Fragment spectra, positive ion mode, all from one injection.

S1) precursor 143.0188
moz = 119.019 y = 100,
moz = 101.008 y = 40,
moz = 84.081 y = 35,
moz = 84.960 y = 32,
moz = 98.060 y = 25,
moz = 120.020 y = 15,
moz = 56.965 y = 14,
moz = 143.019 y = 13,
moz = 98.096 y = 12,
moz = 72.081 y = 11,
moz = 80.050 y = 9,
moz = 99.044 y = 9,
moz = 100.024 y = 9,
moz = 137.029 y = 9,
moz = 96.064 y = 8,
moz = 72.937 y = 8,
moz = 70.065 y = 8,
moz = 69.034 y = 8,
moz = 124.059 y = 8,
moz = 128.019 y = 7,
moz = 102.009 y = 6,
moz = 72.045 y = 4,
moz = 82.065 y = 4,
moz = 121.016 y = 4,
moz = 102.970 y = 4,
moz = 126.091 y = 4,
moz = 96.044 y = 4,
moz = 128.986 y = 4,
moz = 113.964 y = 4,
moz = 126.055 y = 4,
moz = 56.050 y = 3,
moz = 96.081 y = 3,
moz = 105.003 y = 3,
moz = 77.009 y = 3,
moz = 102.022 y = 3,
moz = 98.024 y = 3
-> Mass differences fit C2H2O to 101.008. Observed at 20 s.

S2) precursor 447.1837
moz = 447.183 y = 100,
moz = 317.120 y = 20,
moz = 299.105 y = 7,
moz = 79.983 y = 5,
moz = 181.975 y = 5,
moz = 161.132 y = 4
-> Best ion formula, uncertain: C18H32NaO11+. (p = 0.85). Observed at 33 s.
Peak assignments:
161.132 = C12H17+
317.120 = C12H22NaO8+
447.183 = C18H32NaO11+ precursor
Ranked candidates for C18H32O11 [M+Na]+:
CCC(O)COC1OC(COC(=O)C(O)(CC)C(C)O)C(OC(C)=O)C(O)C1O (in silico) (0.06)
OCC1CC(O)CC(OC2COC(COC3OC(CO)C(O)CC3O)C(O)C2)O1 (0.05)
not listed (0.89)

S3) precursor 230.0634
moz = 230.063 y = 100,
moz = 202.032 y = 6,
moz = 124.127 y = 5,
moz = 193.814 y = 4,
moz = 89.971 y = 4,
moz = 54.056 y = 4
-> The ion is C13H12NOS+. A better scan would help confirm this. Observed at 316 s.

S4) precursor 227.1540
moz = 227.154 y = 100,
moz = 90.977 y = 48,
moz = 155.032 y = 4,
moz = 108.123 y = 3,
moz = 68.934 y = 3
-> Best ion formula, uncertain: C15H19N2+. Observed at 515 s.

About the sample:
Source: Rattus norvegicus
Acquired on: Q Exactive
Run details: material: cecum; setting: site NY; extract: 50% MeOH; method: C18 reverse phase, positive mode, Q Exactive
Project: CMI - SEED - Cecum Metabolomics
